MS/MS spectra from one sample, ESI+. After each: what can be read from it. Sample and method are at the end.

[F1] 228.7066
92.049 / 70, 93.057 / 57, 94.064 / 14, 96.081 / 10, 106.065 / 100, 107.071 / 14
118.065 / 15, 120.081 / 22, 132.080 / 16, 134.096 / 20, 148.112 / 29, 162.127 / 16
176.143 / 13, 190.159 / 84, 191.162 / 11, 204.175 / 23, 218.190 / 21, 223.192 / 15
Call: No formula scored well. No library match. Elutes at 483 s.

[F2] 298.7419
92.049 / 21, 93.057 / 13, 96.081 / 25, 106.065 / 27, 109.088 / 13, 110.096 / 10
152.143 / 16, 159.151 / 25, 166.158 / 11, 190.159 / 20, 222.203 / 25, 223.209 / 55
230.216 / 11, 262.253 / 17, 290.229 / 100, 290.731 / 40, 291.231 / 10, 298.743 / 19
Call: Fragments with one fitting formula: 96.081 C6H10N+, 92.049 C6H6N+. No formula scored well. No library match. Elutes at 501 s.

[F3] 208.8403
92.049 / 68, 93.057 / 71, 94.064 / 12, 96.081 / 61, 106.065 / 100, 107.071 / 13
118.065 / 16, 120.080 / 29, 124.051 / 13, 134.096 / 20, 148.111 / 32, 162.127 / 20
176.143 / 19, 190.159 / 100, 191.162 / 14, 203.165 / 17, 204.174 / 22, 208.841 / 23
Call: No formula scored well. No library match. Elutes at 503 s.

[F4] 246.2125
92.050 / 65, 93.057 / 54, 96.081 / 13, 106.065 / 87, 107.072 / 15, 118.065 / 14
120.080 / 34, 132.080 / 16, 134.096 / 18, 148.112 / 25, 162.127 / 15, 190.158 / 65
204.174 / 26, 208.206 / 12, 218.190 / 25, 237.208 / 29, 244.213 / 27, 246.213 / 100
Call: No formula scored well. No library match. Elutes at 483 s.

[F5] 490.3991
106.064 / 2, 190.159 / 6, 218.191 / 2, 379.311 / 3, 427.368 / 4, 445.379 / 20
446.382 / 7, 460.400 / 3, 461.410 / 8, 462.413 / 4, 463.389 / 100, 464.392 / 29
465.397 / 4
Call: Neutral losses: HCN to 463.389, CH3NO to 445.379. Candidate ion formulas, none certain: C29H52N3O3+ 0.17. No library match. Elutes at 502 s.

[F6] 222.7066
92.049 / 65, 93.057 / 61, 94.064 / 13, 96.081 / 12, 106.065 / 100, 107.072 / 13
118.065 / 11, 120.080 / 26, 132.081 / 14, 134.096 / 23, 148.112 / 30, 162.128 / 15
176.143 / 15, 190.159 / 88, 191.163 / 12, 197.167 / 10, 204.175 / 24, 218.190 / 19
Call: No formula scored well. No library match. Elutes at 500 s.

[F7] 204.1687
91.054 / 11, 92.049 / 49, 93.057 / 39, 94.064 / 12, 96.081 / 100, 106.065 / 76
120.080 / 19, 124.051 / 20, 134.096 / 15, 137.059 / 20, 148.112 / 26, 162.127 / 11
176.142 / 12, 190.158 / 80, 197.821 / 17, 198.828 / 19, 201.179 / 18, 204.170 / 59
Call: No formula scored well. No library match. Elutes at 483 s.

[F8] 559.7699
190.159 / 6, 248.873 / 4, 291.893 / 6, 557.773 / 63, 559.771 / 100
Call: Likely inorganic or metal-containing ion. Elutes at 483 s.

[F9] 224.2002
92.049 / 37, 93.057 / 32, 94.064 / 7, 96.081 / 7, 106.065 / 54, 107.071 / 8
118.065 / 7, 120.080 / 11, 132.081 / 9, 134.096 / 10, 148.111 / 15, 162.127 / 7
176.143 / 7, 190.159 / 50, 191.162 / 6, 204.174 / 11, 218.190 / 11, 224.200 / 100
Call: Fragments with one fitting formula: 96.081 C6H10N+. Candidate ion formulas, none certain: C14H26NO+ 0.45. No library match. Elutes at 505 s.

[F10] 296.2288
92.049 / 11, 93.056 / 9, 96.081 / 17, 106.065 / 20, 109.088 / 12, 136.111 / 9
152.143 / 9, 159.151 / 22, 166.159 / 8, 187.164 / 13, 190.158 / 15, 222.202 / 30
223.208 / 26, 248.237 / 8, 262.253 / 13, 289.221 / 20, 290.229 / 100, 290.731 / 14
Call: Fragments with one fitting formula: 96.081 C6H10N+, 92.049 C6H6N+. No formula scored well. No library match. Elutes at 483 s.

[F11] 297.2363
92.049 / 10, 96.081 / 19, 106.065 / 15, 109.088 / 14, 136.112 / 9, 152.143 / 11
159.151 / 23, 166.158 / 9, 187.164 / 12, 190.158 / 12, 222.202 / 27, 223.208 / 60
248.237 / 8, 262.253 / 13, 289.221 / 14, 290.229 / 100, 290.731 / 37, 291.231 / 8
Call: Fragments with one fitting formula: 152.143 C10H18N+, 136.112 C9H14N+, 96.081 C6H10N+, 92.049 C6H6N+. No formula scored well. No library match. Elutes at 484 s.

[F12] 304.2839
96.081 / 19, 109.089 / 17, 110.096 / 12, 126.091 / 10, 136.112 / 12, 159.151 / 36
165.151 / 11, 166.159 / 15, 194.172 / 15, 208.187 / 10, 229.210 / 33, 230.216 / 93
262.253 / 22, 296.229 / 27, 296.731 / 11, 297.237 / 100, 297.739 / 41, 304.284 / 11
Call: Fragments with one fitting formula: 96.081 C6H10N+. No formula scored well. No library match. Elutes at 487 s.

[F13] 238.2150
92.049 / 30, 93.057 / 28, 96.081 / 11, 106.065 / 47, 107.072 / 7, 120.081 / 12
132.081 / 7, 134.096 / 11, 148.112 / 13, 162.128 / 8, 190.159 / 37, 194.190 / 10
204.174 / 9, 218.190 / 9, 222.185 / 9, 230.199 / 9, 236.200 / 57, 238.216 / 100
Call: Fragments with one fitting formula: 96.081 C6H10N+. Candidate ion formulas, none certain: C15H28NO+ 0.82. If right, neutral C15H27NO, [M+H]+. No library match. Elutes at 500 s.

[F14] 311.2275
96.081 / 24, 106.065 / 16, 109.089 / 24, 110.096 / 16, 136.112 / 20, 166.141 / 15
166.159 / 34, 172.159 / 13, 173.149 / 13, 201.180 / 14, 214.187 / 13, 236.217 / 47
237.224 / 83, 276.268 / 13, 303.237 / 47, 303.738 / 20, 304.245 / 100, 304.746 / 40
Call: Fragments with one fitting formula: 166.159 C11H20N+, 136.112 C9H14N+, 110.096 C7H12N+, 106.065 C7H8N+, 96.081 C6H10N+. No formula scored well. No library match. Elutes at 497 s.

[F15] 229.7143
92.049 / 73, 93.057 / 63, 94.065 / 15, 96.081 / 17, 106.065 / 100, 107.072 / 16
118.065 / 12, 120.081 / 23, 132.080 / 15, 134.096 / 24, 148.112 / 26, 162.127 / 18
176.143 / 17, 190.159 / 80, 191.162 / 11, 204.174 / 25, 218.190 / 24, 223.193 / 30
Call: No formula scored well. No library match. Elutes at 488 s.

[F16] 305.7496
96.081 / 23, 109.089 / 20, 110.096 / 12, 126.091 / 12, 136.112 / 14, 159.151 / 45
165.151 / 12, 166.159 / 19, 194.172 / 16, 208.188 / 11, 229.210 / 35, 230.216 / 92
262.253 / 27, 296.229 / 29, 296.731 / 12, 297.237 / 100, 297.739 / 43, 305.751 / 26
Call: Fragments with one fitting formula: 96.081 C6H10N+. No formula scored well. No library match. Elutes at 486 s.

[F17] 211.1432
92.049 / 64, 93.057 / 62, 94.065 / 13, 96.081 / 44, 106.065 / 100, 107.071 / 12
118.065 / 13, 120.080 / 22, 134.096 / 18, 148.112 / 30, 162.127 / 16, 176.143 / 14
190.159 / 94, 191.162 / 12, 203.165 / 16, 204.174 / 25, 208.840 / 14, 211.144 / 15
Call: Fragment formulas: 106.065 C7H8N+, 96.081 C6H10N+, 92.049 C6H6N+. C11H19N2O2+; most likely C11H18N2O2 as [M+H]+. No structure assigned. Elutes at 497 s.

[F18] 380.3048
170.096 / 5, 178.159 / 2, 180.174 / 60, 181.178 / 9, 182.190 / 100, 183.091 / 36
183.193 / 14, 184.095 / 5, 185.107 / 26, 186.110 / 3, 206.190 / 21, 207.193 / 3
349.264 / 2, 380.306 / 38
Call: Candidate ion formulas, none certain: C25H38N3+ 0.44. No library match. Elutes at 482 s.

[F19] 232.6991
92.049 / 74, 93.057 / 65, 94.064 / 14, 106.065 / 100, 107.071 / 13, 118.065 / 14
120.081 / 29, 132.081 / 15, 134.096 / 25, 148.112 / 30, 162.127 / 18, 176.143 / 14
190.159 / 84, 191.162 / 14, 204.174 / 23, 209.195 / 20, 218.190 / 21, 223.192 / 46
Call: No formula scored well. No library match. Elutes at 494 s.

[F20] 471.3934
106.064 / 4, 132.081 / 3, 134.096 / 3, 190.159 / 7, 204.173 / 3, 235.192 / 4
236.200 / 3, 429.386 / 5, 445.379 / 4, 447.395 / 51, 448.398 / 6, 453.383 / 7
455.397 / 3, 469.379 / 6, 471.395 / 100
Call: Neutral losses: H2O to 453.383. Tentative composition C30H51N2O2+. Another ion of the same compound would help confirm this. Elutes at 500 s.

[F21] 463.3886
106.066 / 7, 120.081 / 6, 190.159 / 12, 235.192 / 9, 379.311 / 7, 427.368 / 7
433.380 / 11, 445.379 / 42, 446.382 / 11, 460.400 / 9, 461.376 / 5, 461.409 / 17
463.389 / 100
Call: Neutral losses: H2O to 445.379, CH2O to 433.380, 2 H2O to 427.368. The ion is C28H51N2O3+. This scan alone may not settle the call. Elutes at 495 s.
Structure candidates for C28H50N2O3 [M+H]+, most likely first: xestospongin B, OC12CCCCCCC3CCN4CCCC(CCCCCCC5CCN(CCC1)C2O5)C4O3, p=0.28 | hydroxyxestospongin A, OC1CC2CCCCCCC3CCN4CCCC(CCCCCCC5CCN(C1)C2O5)C4O3, p=0.09 | CC(CCC(=O)NCCN(C)C)C1CCC2C3CCC4CC(O)CCC4(C)C3CC(O)C12C, p=0.05 | none of these, p=0.58

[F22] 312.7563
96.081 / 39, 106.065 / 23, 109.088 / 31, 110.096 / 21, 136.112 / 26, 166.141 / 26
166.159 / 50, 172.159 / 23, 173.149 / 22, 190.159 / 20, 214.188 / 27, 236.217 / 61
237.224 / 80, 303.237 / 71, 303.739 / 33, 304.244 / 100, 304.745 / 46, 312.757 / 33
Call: Fragments with one fitting formula: 110.096 C7H12N+, 106.065 C7H8N+, 96.081 C6H10N+. No formula scored well. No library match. Elutes at 494 s.

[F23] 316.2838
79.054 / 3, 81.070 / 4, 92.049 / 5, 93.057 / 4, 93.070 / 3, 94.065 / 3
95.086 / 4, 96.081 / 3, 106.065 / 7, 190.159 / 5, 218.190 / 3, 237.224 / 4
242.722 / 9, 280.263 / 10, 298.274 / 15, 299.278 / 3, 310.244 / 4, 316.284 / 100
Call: Neutral losses: H2O to 298.274, 2 H2O to 280.263. Tentative composition C18H38NO3+. Elutes at 498 s.

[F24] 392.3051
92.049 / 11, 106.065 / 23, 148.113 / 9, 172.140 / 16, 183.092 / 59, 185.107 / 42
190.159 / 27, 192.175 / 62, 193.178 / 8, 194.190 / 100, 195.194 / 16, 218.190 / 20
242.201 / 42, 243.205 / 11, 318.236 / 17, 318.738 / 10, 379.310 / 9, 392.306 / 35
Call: Fragments with one fitting formula: 148.113 C10H14N+, 106.065 C7H8N+, 92.049 C6H6N+. Candidate ion formulas, none certain: C26H38N3+ 0.11. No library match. Elutes at 492 s.

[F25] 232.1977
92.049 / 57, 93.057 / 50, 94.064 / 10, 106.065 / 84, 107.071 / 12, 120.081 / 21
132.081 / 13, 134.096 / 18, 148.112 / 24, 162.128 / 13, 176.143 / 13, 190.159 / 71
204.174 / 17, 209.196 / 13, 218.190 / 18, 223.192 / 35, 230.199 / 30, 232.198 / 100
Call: No formula scored well. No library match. Elutes at 503 s.

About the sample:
Organism or sample type: Xestospongia (sponge)
Study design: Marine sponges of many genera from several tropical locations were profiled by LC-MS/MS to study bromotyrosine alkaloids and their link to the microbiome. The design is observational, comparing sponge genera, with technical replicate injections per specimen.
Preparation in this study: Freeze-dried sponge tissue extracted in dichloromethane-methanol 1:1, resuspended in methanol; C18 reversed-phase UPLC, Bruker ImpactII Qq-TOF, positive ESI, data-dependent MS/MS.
Material: frozen sponge tissue
Setting: Solomon Islands
Method: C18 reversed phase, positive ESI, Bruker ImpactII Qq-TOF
Extract: dichloromethane-methanol (1:1)
Study: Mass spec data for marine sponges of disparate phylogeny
Tags: Marine sponge, Natural products
Repository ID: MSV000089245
